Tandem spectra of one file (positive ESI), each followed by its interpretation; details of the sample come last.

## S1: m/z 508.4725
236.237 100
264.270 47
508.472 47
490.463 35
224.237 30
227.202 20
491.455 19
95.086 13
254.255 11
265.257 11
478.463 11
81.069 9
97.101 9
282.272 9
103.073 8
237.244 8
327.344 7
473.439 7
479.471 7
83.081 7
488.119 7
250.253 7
Probably Cer 32:2;O2, C32H61NO3, as [M+H]+. (p = 0.75). RT = 9.0 min.
Peak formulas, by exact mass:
81.069 C6H9+
95.086 C7H11+
97.101 C7H13+
224.237 C15H30N+
236.237 C16H30N+
250.253 C17H32N+
478.463 C31H60NO2+ (loss of CH2O)
508.472 C32H62NO3+ precursor

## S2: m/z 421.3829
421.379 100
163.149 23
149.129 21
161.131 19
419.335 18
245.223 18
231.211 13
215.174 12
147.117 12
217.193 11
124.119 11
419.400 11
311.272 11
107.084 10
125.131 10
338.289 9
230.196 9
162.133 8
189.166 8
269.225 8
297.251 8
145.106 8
Ion formula probably C31H49+. This scan alone may not settle the call. RT = 8.9 min

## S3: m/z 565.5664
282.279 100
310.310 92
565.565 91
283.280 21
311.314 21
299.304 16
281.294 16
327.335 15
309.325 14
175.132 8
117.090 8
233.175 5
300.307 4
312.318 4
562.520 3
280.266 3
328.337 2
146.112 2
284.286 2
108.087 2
Likely N-[2-(hexadecanoylamino)ethyl]octadecanamide, CCCCCCCCCCCCCCCCCC(=O)NCCNC(=O)CCCCCCCCCCCCCCC or a close isomer (C36H72N2O2, [M+H]+). Likely class: Fatty Acyls. (p = 0.72). RT = 9.0 min.
Peak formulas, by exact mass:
117.090 C6H13O2+
281.294 C18H37N2+
282.279 C18H36NO+
299.304 C18H39N2O+
309.325 C20H41N2+
310.310 C20H40NO+
327.335 C20H43N2O+
565.565 C36H73N2O2+ precursor
Ranked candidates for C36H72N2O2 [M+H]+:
N-[2-(hexadecanoylamino)ethyl]octadecanamide, CCCCCCCCCCCCCCCCCC(=O)NCCNC(=O)CCCCCCCCCCCCCCC, p=72%
other, p=28%

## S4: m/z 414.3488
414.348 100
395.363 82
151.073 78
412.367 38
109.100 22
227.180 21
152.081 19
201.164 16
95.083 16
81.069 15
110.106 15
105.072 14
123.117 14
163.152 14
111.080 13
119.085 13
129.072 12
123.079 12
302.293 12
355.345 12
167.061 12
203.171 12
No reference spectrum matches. No formula scored well. By mass alone: 152.081 C7H10N3O+, 123.117 C9H15+, 119.085 C9H11+, 111.080 C7H11O+, 81.069 C6H9+. RT = 9.1 min

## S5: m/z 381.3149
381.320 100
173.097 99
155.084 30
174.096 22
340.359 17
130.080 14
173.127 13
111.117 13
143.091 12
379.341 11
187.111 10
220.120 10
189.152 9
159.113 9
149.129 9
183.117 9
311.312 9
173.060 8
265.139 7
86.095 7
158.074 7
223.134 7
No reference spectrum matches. No formula scored well. By mass alone: 111.117 C8H15+, 86.095 C5H12N+. RT = 8.9 min

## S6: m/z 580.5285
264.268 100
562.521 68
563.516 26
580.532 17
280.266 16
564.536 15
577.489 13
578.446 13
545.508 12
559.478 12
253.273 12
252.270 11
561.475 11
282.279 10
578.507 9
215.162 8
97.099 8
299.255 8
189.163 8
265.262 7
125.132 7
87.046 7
Ion C36H70NO4+, likely [M+H]+ of C36H69NO4; structure open. RT = 8.9 min

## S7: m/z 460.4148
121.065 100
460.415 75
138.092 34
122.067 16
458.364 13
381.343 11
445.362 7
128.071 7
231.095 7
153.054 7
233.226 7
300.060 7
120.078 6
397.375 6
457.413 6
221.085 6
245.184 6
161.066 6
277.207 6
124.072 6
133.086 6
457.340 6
Ion C30H54NO2+, likely [M+H]+ of C30H53NO2; structure open. (p = 0.74). RT = 8.8 min.
Peak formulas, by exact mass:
121.065 C8H9O+
128.071 C6H10NO2+
138.092 C8H12NO+
233.226 C17H29+
460.415 C30H54NO2+ precursor

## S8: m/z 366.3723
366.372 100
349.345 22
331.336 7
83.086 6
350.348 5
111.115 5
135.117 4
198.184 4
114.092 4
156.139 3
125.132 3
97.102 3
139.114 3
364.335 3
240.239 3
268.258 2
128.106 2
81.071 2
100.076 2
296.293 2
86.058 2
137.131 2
A weak lead: FA 24:1 amide, C24H47NO, [M+H]+. (p = 0.59). RT = 8.9 min.
Peak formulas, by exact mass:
83.086 C6H11+
97.102 C7H13+
100.076 C5H10NO+
125.132 C9H17+
128.106 C7H14NO+
135.117 C10H15+
137.131 C10H17+
198.184 C12H24NO+
296.293 C19H38NO+ (loss of C5H10)
331.336 C24H43+ (loss of H2O + NH3)
349.345 C24H45O+ (loss of NH3)
366.372 C24H48NO+ precursor

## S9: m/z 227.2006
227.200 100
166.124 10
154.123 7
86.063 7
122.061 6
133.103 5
Ion formula probably C14H27O2+. May be an in-source fragment. RT = 9.0 min

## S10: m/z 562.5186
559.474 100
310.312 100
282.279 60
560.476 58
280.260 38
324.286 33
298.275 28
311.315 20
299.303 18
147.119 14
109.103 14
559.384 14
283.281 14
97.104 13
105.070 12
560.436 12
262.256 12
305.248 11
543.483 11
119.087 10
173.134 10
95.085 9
Composition C36H68NO3+; not identified further. This scan alone may not settle the call. RT = 8.9 min

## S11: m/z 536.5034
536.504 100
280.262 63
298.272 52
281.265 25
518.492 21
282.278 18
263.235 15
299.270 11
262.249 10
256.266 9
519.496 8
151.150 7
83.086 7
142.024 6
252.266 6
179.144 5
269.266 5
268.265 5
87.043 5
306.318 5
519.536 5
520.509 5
Composition C34H66NO3+; not identified further. This scan alone may not settle the call. (p = 0.95). RT = 8.9 min.
Peak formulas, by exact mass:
83.086 C6H11+
87.043 C4H7O2+
263.235 C18H31O+
280.262 C18H34NO+
282.278 C18H36NO+
298.272 C18H36NO2+
518.492 C34H64NO2+ (loss of H2O)
536.504 C34H66NO3+ precursor

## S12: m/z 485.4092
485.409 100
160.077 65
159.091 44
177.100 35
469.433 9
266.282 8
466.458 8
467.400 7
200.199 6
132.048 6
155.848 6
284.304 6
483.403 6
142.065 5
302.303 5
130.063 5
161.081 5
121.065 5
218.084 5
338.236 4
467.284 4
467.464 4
Composition C31H53N2O2+; not identified further. RT = 8.9 min

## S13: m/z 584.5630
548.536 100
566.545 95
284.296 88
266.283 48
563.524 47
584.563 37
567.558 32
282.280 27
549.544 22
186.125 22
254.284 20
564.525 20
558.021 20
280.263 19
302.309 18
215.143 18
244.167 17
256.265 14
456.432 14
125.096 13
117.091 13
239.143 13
Ion formula probably C36H74NO4+. RT = 9.0 min

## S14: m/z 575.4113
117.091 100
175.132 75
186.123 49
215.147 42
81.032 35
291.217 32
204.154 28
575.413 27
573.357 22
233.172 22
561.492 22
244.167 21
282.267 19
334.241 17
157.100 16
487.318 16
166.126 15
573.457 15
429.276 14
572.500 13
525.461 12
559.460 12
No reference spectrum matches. No formula scored well. By mass alone: 117.091 C6H13O2+. RT = 9.0 min

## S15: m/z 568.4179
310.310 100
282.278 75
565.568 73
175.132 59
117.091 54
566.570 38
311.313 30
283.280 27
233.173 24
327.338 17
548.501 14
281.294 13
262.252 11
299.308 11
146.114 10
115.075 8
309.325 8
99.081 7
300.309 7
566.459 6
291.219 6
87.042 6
Ion formula probably C32H58NO7+. This scan alone may not settle the call. (p = 0.78). RT = 9.0 min.
Peak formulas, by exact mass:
99.081 C6H11O+
115.075 C6H11O2+
117.091 C6H13O2+
175.132 C9H19O3+
233.173 C12H25O4+
262.252 C18H32N+
282.278 C18H36NO+
310.310 C20H40NO+

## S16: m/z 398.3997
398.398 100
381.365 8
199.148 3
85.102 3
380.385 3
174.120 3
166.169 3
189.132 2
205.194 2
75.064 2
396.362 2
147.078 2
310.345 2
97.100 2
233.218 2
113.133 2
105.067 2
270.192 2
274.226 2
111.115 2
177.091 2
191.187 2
Ion formula probably C25H52NO2+. This scan alone may not settle the call. RT = 8.9 min

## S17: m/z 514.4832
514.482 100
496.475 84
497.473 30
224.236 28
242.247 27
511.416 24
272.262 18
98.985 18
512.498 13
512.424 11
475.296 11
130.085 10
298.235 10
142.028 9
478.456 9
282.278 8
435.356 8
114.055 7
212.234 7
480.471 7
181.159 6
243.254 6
Composition C31H64NO4+; not identified further. RT = 8.9 min

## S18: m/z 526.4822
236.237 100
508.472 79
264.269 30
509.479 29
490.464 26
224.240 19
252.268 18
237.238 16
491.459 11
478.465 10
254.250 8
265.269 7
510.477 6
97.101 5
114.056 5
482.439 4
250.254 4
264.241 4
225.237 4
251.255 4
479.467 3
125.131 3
Composition C32H64NO4+; not identified further. This scan alone may not settle the call. (p = 0.98). RT = 9.0 min.
Peak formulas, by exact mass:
97.101 C7H13+
114.056 C5H8NO2+
236.237 C16H30N+
252.268 C17H34N+
264.269 C18H34N+
508.472 C32H62NO3+ (loss of H2O)

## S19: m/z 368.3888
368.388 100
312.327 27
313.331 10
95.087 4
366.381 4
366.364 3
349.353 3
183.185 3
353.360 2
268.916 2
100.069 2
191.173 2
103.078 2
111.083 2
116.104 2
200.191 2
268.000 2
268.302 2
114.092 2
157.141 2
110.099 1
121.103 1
Ion formula probably C24H50NO+. (p = 0.80). RT = 9.0 min.
Peak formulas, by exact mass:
312.327 C20H42NO+ (loss of C4H8)
368.388 C24H50NO+ precursor

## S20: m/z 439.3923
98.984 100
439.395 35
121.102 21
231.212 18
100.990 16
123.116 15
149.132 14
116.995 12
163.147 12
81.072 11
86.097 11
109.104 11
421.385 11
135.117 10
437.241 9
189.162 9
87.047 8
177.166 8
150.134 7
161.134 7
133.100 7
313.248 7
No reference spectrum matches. No formula scored well. By mass alone: 163.147 C12H19+, 149.132 C11H17+, 135.117 C10H15+, 133.100 C10H13+, 123.116 C9H15+, 86.097 C5H12N+. RT = 8.9 min

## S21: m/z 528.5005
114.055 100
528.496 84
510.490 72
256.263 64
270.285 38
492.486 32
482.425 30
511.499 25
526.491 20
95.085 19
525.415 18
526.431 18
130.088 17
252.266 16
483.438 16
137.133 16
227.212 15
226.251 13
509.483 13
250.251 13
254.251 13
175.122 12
Composition C32H66NO4+; not identified further. This scan alone may not settle the call. RT = 8.9 min

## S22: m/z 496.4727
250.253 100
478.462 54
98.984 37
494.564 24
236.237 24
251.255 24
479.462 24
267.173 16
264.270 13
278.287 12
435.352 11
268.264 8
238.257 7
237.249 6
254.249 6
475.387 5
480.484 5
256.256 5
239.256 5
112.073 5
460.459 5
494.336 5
Ion C31H62NO3+, likely [M+H]+ of C31H61NO3; structure open. Likely class: Sphingolipids. (p = 0.95). RT = 9.0 min.
Peak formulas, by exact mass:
236.237 C16H30N+
250.253 C17H32N+
268.264 C17H34NO+
478.462 C31H60NO2+ (loss of H2O)

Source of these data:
Species: Homo sapiens
Instrument: maXis
Study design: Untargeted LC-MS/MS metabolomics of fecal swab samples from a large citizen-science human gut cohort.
Clinical group: unhealthy (not otherwise specified)
Extract: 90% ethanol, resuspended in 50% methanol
Material: feces
Title: AmericanGut3K dataset
Keywords: Fecal
